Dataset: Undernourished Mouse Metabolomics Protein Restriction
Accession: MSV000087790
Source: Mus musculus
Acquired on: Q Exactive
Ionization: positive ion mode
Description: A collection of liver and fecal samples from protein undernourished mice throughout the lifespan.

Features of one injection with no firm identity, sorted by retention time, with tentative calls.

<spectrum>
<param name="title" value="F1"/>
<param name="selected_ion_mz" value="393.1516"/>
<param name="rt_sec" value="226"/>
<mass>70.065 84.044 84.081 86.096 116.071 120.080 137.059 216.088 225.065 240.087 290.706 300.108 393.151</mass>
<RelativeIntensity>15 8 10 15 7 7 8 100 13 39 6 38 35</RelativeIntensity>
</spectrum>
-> Tentatively COC(=O)NC(C(=O)OC)C(O)Cc1c(C)nc2n(C)c3nc[nH]c3c(=O)n12 (C16H20N6O6, [M+H]+). Class: Carboxylic acids and derivatives. Estimated probability 0.65.
Ranked candidates for C16H20N6O6 [M+H]+: COC(=O)NC(C(=O)OC)C(O)Cc1c(C)nc2n(C)c3nc[nH]c3c(=O)n12 0.65; other 0.35
Assigned peaks: 393.151: C16H21N6O6+ (precursor); 300.108: C14H14N5O3+ (loss of C2H7NO3); 225.065: C13H9N2O2+; 216.088: C10H10N5O+; 137.059: C8H9O2+; 120.080: C8H10N+; 116.071: C5H10NO2+; 86.096: C5H12N+; 84.081: C5H10N+; 84.044: C4H6NO+; 70.065: C4H8N+

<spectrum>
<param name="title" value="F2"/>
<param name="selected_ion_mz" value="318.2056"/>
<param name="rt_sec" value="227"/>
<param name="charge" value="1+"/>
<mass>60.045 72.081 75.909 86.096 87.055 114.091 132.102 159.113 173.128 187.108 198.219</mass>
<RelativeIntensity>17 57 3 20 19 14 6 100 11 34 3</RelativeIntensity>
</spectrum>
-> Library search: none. No formula scored well. Low-mass fragments fit 132.102 C6H14NO2+, 114.091 C6H12NO+, 87.055 C3H7N2O+, 86.096 C5H12N+, 72.081 C4H10N+, 60.045 C2H6NO+.

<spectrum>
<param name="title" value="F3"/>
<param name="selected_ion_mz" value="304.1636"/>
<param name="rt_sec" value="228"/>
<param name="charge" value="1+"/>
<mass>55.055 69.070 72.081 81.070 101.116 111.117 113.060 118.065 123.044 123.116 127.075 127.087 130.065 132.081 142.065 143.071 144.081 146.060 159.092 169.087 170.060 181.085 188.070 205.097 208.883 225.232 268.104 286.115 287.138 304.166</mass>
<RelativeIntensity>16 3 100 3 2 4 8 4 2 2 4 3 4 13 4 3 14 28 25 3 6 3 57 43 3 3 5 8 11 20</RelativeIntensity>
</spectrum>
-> Likely Val-trp, CC(C)C(N)C(=O)NC(Cc1c[nH]c2ccccc12)C(=O)O or a close isomer (C16H21N3O3, [M+H]+). Class: Carboxylic acids and derivatives. Estimated probability 0.85.
Ranked candidates for C16H21N3O3 [M+H]+: Val-trp, CC(C)C(N)C(=O)NC(Cc1c[nH]c2ccccc12)C(=O)O 0.85; other 0.15
Assigned peaks: 304.166: C16H22N3O3+ (precursor); 287.138: C16H19N2O3+ (loss of NH3); 205.097: C11H13N2O2+ (loss of C5H9NO); 188.070: C11H10NO2+; 170.060: C11H8NO+; 159.092: C10H11N2+; 146.060: C9H8NO+; 144.081: C10H10N+; 142.065: C10H8N+; 132.081: C9H10N+; 130.065: C9H8N+; 118.065: C8H8N+; 113.060: C6H9O2+; 72.081: C4H10N+; 55.055: C4H7+

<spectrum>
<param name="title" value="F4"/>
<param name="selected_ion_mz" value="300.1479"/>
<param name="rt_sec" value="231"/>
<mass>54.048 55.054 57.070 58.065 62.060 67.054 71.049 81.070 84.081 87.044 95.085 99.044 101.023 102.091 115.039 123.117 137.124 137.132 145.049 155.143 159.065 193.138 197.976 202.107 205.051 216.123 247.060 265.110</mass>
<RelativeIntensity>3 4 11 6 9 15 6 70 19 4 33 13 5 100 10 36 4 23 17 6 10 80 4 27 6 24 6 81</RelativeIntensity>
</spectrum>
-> Tentative composition C11H26NO6S+. A better scan would help confirm this. Estimated probability 0.72.
Assigned peaks: 265.110: C11H21O5S+ (loss of H2O + NH3); 216.123: C10H18NO4+ (loss of CH8O2S); 202.107: C9H16NO4+ (loss of C2H10O2S); 159.065: C7H11O4+; 155.143: C10H19O+; 145.049: C6H9O4+; 137.132: C10H17+; 123.117: C9H15+; 115.039: C5H7O3+; 101.023: C4H5O3+; 99.044: C5H7O2+; 95.085: C7H11+; 81.070: C6H9+; 71.049: C4H7O+; 67.054: C5H7+; 57.070: C4H9+; 55.054: C4H7+

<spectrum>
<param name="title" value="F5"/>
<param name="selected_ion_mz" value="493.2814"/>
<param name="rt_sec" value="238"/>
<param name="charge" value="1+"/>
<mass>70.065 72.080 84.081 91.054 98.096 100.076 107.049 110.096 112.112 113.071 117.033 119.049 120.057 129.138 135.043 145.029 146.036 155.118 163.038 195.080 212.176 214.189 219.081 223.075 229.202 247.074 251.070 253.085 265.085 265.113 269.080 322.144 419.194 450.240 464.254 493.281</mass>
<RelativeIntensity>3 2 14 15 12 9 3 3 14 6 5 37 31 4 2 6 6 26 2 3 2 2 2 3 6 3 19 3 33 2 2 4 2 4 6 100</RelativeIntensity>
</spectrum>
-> Likely formula C28H36N4O4 ([M+H]+, ion C28H37N4O4+). Estimated probability 0.77.
Ranked candidates for C28H36N4O4 [M+H]+: O=C1C2c3cc(ccc3OC2c2ccc(O)cc2)C2CC(O)=NCCCN1CCCCNCCCN2 0.24; O=C1CC2NCCCNCCCCN(CCCN1)C(=O)C=Cc1ccc(O)c(c1)Oc1ccc2cc1 0.20; O=C1CC2NCCCNCCCCN(CCCN1)C(=O)C1c3c(cccc32)OC1c1ccc(O)cc1 0.06; O=C1CC2NCCCCNCCCN(CCCN1)C(=O)C1c3cc2ccc3OC1c1ccc(O)cc1 0.03; other 0.47
Assigned peaks: 493.281: C28H37N4O4+ (precursor); 464.254: C27H34N3O4+ (loss of CH3N); 450.240: C26H32N3O4+ (loss of C2H5N); 322.144: C20H20NO3+; 269.080: C16H13O4+; 265.085: C17H13O3+; 253.085: C16H13O3+; 251.070: C16H11O3+; 229.202: C11H25N4O+; 223.075: C15H11O2+; 219.081: C16H11O+; 212.176: C11H22N3O+; 195.080: C14H11O+; 163.038: C9H7O3+; 155.118: C8H15N2O+; 146.036: C9H6O2+•; 145.029: C9H5O2+; 135.043: C8H7O2+; 129.138: C7H17N2+; 120.057: C8H8O+•; 119.049: C8H7O+; 117.033: C8H5O+; 113.071: C5H9N2O+; 112.112: C7H14N+; 110.096: C7H12N+; 107.049: C7H7O+; 100.076: C5H10NO+; 98.096: C6H12N+; 91.054: C7H7+; 84.081: C5H10N+; 72.080: C4H10N+; 70.065: C4H8N+

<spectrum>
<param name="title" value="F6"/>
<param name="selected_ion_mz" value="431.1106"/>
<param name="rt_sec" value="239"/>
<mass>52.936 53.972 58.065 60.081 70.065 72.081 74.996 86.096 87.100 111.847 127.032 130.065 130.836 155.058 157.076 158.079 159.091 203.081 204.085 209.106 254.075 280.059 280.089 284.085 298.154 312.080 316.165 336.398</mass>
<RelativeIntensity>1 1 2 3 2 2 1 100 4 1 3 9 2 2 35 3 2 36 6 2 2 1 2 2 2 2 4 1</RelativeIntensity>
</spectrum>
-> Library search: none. No formula scored well. Low-mass fragments fit 157.076 C10H9N2+, 130.065 C9H8N+, 86.096 C5H12N+.

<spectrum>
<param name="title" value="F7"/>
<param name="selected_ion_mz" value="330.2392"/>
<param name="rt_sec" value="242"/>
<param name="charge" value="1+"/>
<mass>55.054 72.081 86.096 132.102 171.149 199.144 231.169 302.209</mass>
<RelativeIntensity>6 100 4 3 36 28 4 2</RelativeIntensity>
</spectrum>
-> Likely formula C16H31N3O4 ([M+H]+, ion C16H32N3O4+). Estimated probability 0.99.
Ranked candidates for C16H31N3O4 [M+H]+: Val-Val-Leu, CC(C)CC(NC(=O)C(NC(=O)C(N)C(C)C)C(C)C)C(=O)O 0.29; Val-Val-Ile, CCC(C)C(NC(=O)C(NC(=O)C(N)C(C)C)C(C)C)C(=O)O 0.18; other 0.53
Assigned peaks: 199.144: C10H19N2O2+; 171.149: C9H19N2O+; 86.096: C5H12N+; 72.081: C4H10N+; 55.054: C4H7+

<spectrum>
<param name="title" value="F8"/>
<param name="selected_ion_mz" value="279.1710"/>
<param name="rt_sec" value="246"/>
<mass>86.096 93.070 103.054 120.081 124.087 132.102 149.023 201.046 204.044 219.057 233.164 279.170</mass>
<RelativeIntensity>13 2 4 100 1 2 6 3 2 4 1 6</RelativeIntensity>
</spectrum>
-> [M+H]+ of C15H22N2O3; a weak lead is H-Phe-Leu-OH, CC(C)CC(NC(=O)C(N)Cc1ccccc1)C(=O)O or something close to it. Class: Carboxylic acids and derivatives. Estimated probability 0.54.
Assigned peaks: 279.170: C15H23N2O3+ (precursor); 149.023: C8H5O3+; 120.081: C8H10N+; 103.054: C8H7+; 86.096: C5H12N+

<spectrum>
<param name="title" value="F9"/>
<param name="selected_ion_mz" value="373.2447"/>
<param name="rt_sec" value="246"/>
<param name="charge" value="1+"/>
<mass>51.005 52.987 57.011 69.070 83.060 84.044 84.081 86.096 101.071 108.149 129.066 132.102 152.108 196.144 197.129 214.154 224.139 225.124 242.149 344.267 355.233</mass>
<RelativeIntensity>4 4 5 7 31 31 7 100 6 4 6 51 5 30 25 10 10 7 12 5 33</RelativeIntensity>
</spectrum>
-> [M+H]+ of C17H32N4O5; a weak lead is Gln-Leu-Ile, CCC(C)C(NC(=O)C(CC(C)C)NC(=O)C(N)CCC(N)=O)C(=O)O or something close to it. Estimated probability 0.52.
Ranked candidates for C17H32N4O5 [M+H]+: Gln-Ile-Leu, CCC(C)C(NC(=O)C(N)CCC(N)=O)C(=O)NC(CC(C)C)C(=O)O 0.08; Gln-Leu-Ile, CCC(C)C(NC(=O)C(CC(C)C)NC(=O)C(N)CCC(N)=O)C(=O)O 0.05; Gln-Leu-Leu, CC(C)CC(NC(=O)C(CC(C)C)NC(=O)C(N)CCC(N)=O)C(=O)O 0.05; other 0.82
Assigned peaks: 355.233: C17H31N4O4+ (loss of H2O); 242.149: C11H20N3O3+; 224.139: C11H18N3O2+; 214.154: C10H20N3O2+; 197.129: C10H17N2O2+; 196.144: C10H18N3O+; 152.108: C9H14NO+; 132.102: C6H14NO2+; 129.066: C5H9N2O2+; 101.071: C4H9N2O+; 86.096: C5H12N+; 84.081: C5H10N+; 84.044: C4H6NO+; 83.060: C4H7N2+; 69.070: C5H9+

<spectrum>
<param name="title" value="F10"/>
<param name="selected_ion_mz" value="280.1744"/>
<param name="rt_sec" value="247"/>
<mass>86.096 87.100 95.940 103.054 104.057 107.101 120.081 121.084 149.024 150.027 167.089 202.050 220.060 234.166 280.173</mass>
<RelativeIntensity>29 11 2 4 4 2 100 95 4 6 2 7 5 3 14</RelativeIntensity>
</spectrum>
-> [M+H]+ of C15H22N2O3; a weak lead is H-Ile-Phe, CCC(C)C(N)C(=O)NC(Cc1ccccc1)C(=O)O or something close to it. Class: Carboxylic acids and derivatives. The selected precursor is its M+1 isotope peak. Estimated probability 0.65.

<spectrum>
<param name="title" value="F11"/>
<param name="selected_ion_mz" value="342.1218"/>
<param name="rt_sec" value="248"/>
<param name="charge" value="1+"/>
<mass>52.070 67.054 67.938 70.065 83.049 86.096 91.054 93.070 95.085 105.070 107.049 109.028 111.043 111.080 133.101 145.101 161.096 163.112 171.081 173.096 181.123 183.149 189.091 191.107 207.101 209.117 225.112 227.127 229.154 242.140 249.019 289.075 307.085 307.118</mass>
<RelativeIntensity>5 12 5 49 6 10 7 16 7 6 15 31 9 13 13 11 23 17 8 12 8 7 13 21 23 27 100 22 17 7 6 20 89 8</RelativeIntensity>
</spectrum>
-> Tentative composition C12H24NO8S+. Estimated probability 0.59.
Assigned peaks: 307.085: C12H19O7S+ (loss of H2O + NH3); 289.075: C12H17O6S+ (loss of 2 H2O + NH3); 181.123: C11H17O2+; 173.096: C12H13O+; 163.112: C11H15O+; 161.096: C11H13O+; 145.101: C11H13+; 133.101: C10H13+; 111.080: C7H11O+; 111.043: C6H7O2+; 109.028: C6H5O2+; 107.049: C7H7O+; 105.070: C8H9+; 95.085: C7H11+; 93.070: C7H9+; 91.054: C7H7+; 83.049: C5H7O+; 67.054: C5H7+

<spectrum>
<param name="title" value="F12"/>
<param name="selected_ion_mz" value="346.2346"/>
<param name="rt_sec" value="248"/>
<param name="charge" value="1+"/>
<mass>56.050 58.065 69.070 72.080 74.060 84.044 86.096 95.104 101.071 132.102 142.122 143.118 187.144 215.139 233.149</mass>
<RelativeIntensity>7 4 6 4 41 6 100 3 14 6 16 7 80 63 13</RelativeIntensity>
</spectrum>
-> [M+H]+ of C16H31N3O5; a weak lead is Thr-Leu-Ile, CCC(C)C(NC(=O)C(CC(C)C)NC(=O)C(N)C(C)O)C(=O)O or something close to it. Class: Polypeptides. Estimated probability 0.52.
Ranked candidates for C16H31N3O5 [M+H]+: Thr-Ile-Ile, CCC(C)C(NC(=O)C(NC(=O)C(N)C(C)O)C(C)CC)C(=O)O 0.13; Thr-Ile-Leu, CCC(C)C(NC(=O)C(N)C(C)O)C(=O)NC(CC(C)C)C(=O)O 0.07; Thr-Leu-Ile, CCC(C)C(NC(=O)C(CC(C)C)NC(=O)C(N)C(C)O)C(=O)O 0.05; other 0.75
Assigned peaks: 233.149: C10H21N2O4+; 215.139: C10H19N2O3+; 187.144: C9H19N2O2+; 143.118: C7H15N2O+; 142.122: C8H16NO+; 132.102: C6H14NO2+; 101.071: C4H9N2O+; 86.096: C5H12N+; 84.044: C4H6NO+; 74.060: C3H8NO+; 69.070: C5H9+; 56.050: C3H6N+

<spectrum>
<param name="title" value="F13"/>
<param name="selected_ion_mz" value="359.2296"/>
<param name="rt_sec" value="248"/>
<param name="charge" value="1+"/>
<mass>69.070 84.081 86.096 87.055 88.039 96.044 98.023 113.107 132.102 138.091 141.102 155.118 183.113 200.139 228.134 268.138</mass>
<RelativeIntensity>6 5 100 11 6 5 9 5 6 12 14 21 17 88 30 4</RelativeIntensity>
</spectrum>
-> [M+H]+ of C16H30N4O5; a weak lead is Asn-Leu-Ile, CCC(C)C(NC(=O)C(CC(C)C)NC(=O)C(N)CC(N)=O)C(=O)O or something close to it. Class: Polypeptides. Estimated probability 0.52.
Assigned peaks: 228.134: C10H18N3O3+; 200.139: C9H18N3O2+; 183.113: C9H15N2O2+; 155.118: C8H15N2O+; 141.102: C7H13N2O+; 138.091: C8H12NO+; 132.102: C6H14NO2+; 113.107: C6H13N2+; 98.023: C4H4NO2+; 96.044: C5H6NO+; 88.039: C3H6NO2+; 87.055: C3H7N2O+; 86.096: C5H12N+; 84.081: C5H10N+; 69.070: C5H9+

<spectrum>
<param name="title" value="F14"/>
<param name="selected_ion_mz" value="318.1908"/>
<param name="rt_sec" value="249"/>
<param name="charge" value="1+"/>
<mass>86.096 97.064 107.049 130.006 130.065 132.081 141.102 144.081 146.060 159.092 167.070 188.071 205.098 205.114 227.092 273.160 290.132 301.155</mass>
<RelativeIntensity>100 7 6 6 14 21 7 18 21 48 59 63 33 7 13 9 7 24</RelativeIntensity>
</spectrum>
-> Tentative composition C15H28NO6+. This spectrum alone may not be enough to confirm it. Estimated probability 0.64.
Assigned peaks: 167.070: C9H11O3+; 107.049: C7H7O+; 97.064: C6H9O+

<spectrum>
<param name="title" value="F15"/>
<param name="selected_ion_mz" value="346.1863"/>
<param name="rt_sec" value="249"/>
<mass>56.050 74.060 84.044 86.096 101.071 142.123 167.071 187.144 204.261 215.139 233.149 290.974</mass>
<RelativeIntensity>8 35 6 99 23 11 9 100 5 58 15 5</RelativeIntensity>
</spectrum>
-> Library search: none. No formula scored well. Low-mass fragments fit 167.071 C9H11O3+, 142.123 C8H16NO+, 101.071 C4H9N2O+, 86.096 C5H12N+, 84.044 C4H6NO+, 74.060 C3H8NO+, 56.050 C3H6N+.

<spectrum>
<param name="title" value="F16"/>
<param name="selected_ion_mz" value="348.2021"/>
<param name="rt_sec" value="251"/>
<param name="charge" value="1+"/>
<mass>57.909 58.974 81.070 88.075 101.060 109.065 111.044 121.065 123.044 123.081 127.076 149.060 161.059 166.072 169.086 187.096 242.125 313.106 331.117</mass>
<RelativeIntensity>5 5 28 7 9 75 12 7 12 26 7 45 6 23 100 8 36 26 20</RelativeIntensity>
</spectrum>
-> Likely formula C16H26O7 ([M+NH4]+, ion C16H30NO7+). Estimated probability 0.72.
Assigned peaks: 187.096: C9H15O4+; 169.086: C9H13O3+; 161.059: C10H9O2+; 149.060: C9H9O2+; 127.076: C7H11O2+; 123.081: C8H11O+; 123.044: C7H7O2+; 121.065: C8H9O+; 111.044: C6H7O2+; 109.065: C7H9O+; 101.060: C5H9O2+; 81.070: C6H9+
